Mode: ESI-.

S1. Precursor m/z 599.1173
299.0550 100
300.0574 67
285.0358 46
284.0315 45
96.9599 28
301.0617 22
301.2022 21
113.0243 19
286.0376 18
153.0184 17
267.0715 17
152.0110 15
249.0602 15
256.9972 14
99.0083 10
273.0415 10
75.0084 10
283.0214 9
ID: Tentative composition C32H23O12-. tR 3.6 min. Collision energy 30.
Peak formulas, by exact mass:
  m/z 299.0550 C16H11O6-
  m/z 284.0315 C15H8O6-•
  m/z 153.0184 C7H5O4-
  m/z 152.0110 C7H4O4-•
  m/z 113.0243 C5H5O3-
  m/z 99.0083 C4H3O3-
  m/z 75.0084 C2H3O3-

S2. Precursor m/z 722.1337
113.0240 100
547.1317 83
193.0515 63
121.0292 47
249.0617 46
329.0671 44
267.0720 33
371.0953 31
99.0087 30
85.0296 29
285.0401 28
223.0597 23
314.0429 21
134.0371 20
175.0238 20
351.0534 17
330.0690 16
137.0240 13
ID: By mass alone: 113.0240 C5H5O3-, 99.0087 C4H3O3-, 85.0296 C4H5O2-. tR 3.5 min. Collision energy 30.

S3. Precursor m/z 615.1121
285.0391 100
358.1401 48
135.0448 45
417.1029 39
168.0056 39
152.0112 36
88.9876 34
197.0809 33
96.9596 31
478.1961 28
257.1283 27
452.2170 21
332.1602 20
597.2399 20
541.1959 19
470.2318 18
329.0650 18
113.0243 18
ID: By mass alone: 113.0243 C5H5O3-. tR 3.5 min. Collision energy 30.

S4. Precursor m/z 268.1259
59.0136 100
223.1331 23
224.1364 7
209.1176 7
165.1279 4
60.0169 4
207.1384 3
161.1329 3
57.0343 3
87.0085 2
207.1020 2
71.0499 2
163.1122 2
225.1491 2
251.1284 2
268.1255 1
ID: Likely formula C14H20O5 ([M-H]-, ion C14H19O5-). The selected precursor is its M+1 isotope peak. tR 3.6 min. Collision energy 30.

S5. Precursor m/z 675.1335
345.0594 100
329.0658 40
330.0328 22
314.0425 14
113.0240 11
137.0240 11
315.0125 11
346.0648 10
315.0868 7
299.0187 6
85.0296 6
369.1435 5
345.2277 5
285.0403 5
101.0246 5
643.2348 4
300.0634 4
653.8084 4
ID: By mass alone: 113.0240 C5H5O3-, 85.0296 C4H5O2-. tR 3.6 min. Collision energy 30.

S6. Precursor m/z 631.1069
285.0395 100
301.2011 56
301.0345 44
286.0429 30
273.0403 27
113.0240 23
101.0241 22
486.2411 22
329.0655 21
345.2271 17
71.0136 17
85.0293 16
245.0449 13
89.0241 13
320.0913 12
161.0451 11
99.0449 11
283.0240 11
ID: Tentative composition C32H23O14-. tR 3.5 min. Collision energy 30.
Peak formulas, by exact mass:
  m/z 329.0655 C17H13O7-
  m/z 301.0345 C15H9O7-
  m/z 285.0395 C15H9O6-
  m/z 273.0403 C14H9O6-
  m/z 245.0449 C13H9O5-
  m/z 161.0451 C6H9O5-
  m/z 113.0240 C5H5O3-
  m/z 101.0241 C4H5O3-
  m/z 99.0449 C5H7O2-
  m/z 89.0241 C3H5O3-
  m/z 85.0293 C4H5O2-
  m/z 71.0136 C3H3O2-

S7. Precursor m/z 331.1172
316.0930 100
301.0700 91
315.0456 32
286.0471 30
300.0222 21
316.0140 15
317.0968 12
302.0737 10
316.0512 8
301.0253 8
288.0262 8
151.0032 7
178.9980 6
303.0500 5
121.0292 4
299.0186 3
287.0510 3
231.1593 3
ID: Likely formula C18H20O6 ([M-H]-, ion C18H19O6-). tR 3.6 min. Collision energy 30.

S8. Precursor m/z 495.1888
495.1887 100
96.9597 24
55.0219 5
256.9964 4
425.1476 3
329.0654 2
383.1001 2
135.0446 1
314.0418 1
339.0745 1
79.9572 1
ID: Tentative composition C21H35O11S-. tR 3.5 min. Collision energy 30.
Peak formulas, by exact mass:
  m/z 495.1887 precursor
  m/z 425.1476 C17H29O10S- (loss of C4H6O)
  m/z 383.1001 C14H23O10S-
  m/z 256.9964 C6H9O9S-
  m/z 135.0446 C8H7O2-
  m/z 96.9597 HO4S-

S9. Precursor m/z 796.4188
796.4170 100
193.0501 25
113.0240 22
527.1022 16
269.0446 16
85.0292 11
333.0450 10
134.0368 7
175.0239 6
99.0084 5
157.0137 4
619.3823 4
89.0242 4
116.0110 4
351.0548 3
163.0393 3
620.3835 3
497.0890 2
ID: Likely formula C41H64O15 ([M-H]-, ion C41H63O15-). The selected precursor is its M+1 isotope peak. The spectrum may be mixed. tR 3.6 min. Collision energy 30.

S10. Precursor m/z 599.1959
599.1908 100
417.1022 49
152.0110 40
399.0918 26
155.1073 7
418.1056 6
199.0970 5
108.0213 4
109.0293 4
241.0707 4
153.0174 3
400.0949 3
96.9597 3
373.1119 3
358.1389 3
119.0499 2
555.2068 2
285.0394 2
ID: By mass alone: 155.1073 C9H15O2-, 109.0293 C6H5O2-. tR 3.5 min. Collision energy 30.

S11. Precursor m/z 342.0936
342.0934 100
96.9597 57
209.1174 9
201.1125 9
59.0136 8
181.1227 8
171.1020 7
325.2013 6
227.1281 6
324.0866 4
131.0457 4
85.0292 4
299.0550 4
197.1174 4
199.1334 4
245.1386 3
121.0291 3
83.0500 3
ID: Likely formula C12H22O9S ([M-H]-, ion C12H21O9S-). The selected precursor is its M+1 isotope peak. tR 3.5 min. Collision energy 30.

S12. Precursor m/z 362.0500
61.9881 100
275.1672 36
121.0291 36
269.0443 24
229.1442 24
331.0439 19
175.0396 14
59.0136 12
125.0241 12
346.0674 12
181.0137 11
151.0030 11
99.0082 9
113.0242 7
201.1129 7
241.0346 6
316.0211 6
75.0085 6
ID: By mass alone: 125.0241 C6H5O3-, 113.0242 C5H5O3-, 99.0082 C4H3O3-, 75.0085 C2H3O3-, 59.0136 C2H3O2-. tR 3.6 min. Collision energy 30.

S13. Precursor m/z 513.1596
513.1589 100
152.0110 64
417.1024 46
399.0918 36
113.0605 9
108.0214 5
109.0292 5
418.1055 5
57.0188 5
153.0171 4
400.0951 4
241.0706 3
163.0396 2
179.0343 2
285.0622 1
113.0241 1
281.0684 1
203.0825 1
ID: Tentative composition C23H29O13-. tR 3.5 min. Collision energy 30.
Peak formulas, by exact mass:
  m/z 513.1589 precursor
  m/z 417.1024 C17H21O12- (loss of C6H8O)
  m/z 399.0918 C17H19O11-
  m/z 152.0110 C7H4O4-•
  m/z 113.0605 C6H9O2-
  m/z 109.0292 C6H5O2-

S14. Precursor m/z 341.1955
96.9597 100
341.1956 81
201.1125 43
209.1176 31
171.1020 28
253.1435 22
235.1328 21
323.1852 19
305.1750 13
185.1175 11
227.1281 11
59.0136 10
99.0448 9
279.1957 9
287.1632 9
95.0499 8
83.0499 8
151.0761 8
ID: Likely formula C18H30O6 ([M-H]-, ion C18H29O6-). The spectrum may be mixed. tR 3.6 min. Collision energy 30.
Peak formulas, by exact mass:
  m/z 341.1956 precursor
  m/z 323.1852 C18H27O5- (loss of H2O)
  m/z 305.1750 C18H25O4- (loss of 2 H2O)
  m/z 279.1957 C17H27O3- (loss of CH2O3)
  m/z 253.1435 C14H21O4- (loss of C4H8O2)
  m/z 235.1328 C14H19O3-
  m/z 227.1281 C12H19O4-
  m/z 209.1176 C12H17O3-
  m/z 201.1125 C10H17O4-
  m/z 185.1175 C10H17O3-
  m/z 171.1020 C9H15O3-
  m/z 151.0761 C9H11O2-
  m/z 99.0448 C5H7O2-
  m/z 95.0499 C6H7O-
  m/z 83.0499 C5H7O-
  m/z 59.0136 C2H3O2-

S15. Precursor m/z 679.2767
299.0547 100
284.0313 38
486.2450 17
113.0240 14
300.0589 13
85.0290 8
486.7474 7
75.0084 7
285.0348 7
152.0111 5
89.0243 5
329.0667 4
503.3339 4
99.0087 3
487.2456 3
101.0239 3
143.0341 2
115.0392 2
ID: Reads as multiply charged ion. This ion alone may not settle the call. tR 3.6 min. Collision energy 30.

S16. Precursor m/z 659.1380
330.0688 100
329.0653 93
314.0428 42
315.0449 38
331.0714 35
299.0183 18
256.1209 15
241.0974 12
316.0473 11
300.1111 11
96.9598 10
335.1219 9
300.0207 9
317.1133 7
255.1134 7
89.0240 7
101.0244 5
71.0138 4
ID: Composition C34H27O14-; not identified further. tR 3.5 min. Collision energy 30.

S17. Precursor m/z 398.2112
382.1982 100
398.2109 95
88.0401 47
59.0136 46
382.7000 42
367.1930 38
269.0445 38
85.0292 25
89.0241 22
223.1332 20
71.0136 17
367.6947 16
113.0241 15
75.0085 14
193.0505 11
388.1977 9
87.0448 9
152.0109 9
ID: By mass alone: 113.0241 C5H5O3-, 89.0241 C3H5O3-, 88.0401 C3H6NO2-, 87.0448 C4H7O2-, 85.0292 C4H5O2-, 75.0085 C2H3O3-, 71.0136 C3H3O2-, 59.0136 C2H3O2-. The spectrum may be mixed. tR 3.6 min. Collision energy 30.

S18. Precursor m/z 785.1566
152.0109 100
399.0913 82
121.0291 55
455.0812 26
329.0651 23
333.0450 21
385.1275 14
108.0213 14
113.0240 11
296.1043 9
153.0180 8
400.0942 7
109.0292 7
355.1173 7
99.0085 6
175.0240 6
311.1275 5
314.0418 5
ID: Tentative composition C36H33O20-. This scan alone may not settle the call. The spectrum may be mixed. tR 3.5 min. Collision energy 30.
Peak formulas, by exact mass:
  m/z 455.0812 C19H19O13-
  m/z 399.0913 C17H19O11-
  m/z 385.1275 C21H21O7-
  m/z 355.1173 C20H19O6-
  m/z 333.0450 C12H13O11-
  m/z 329.0651 C17H13O7-
  m/z 311.1275 C19H19O4-
  m/z 175.0240 C6H7O6-
  m/z 153.0180 C7H5O4-
  m/z 152.0109 C7H4O4-•
  m/z 121.0291 C7H5O2-
  m/z 113.0240 C5H5O3-
  m/z 109.0292 C6H5O2-
  m/z 108.0213 C6H4O2-•
  m/z 99.0085 C4H3O3-

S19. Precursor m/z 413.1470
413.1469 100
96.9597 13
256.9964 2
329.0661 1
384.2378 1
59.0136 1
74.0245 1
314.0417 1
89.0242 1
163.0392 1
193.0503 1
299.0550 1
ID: Tentative composition C16H29O10S-. tR 3.6 min. Collision energy 30.
Peak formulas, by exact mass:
  m/z 413.1469 precursor
  m/z 256.9964 C6H9O9S-
  m/z 163.0392 C9H7O3-
  m/z 96.9597 HO4S-
  m/z 89.0242 C3H5O3-
  m/z 59.0136 C2H3O2-

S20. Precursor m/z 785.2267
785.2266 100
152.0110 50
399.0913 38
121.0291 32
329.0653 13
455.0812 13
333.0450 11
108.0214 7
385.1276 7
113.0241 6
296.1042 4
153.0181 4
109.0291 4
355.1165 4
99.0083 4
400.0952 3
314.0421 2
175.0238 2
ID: By mass alone: 113.0241 C5H5O3-, 109.0291 C6H5O2-, 99.0083 C4H3O3-. tR 3.5 min. Collision energy 30.

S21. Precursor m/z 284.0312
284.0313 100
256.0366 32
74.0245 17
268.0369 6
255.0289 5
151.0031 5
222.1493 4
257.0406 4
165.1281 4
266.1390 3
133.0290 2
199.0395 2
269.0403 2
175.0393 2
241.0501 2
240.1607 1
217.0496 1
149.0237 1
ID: Losses from the precursor: CO to 256.0366. By mass alone: 74.0245 C2H4NO2-. Ranked ion formulas (unconfirmed): C12H11ClNO5- (69% of fragment height). tR 3.6 min. Collision energy 30.

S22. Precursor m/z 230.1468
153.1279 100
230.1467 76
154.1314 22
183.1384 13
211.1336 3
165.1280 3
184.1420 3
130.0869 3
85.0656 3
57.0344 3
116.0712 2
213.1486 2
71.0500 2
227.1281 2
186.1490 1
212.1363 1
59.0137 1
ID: Composition C12H21O4-; not identified further. The selected precursor is its M+1 isotope peak. tR 3.5 min. Collision energy 30.

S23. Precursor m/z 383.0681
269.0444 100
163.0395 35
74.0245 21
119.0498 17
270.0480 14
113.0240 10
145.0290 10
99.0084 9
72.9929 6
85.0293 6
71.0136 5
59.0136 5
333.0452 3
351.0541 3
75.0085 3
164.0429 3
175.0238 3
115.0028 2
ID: Reads as multiply charged ion. This ion alone may not settle the call. tR 3.6 min. Collision energy 30.

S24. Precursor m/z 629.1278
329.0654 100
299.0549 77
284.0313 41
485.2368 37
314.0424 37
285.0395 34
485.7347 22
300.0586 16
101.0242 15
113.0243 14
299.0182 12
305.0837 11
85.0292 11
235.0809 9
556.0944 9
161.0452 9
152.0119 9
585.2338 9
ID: By mass alone: 161.0452 C6H9O5-, 113.0243 C5H5O3-, 101.0242 C4H5O3-, 85.0292 C4H5O2-. tR 3.6 min. Collision energy 30.

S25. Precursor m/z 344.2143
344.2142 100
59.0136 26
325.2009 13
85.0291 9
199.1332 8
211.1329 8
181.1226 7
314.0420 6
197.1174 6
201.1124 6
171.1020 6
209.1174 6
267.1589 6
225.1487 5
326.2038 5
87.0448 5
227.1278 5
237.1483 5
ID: Likely formula C18H32O6 ([M-H]-, ion C18H31O6-). The selected precursor is its M+1 isotope peak. tR 3.5 min. Collision energy 30.

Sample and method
Organism or sample type: Medicago sativa (alfalfa silage)
MS platform: Thermo Orbitrap Exploris 120
This injection: method: negative mode; material: alfalfa silage; treatment: Lactiplantibacillus plantarum BX62 inoculation; chromatography: Reversed phase; Phenomenex Kinetex HILIC (50 x 2.1 mm, 2.6 μm); sample source: BX62 Silage; factor: BX62 inoculation
Title: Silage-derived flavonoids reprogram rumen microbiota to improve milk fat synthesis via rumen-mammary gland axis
